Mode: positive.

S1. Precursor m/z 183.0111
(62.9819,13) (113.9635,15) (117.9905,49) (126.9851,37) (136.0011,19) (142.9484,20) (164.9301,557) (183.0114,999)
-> Reads as inorganic or metal-containing ion. Confidence 0.80. tR 35 s.

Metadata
Organism: Gorilla gorilla
Instrument: Q Exactive
Preparation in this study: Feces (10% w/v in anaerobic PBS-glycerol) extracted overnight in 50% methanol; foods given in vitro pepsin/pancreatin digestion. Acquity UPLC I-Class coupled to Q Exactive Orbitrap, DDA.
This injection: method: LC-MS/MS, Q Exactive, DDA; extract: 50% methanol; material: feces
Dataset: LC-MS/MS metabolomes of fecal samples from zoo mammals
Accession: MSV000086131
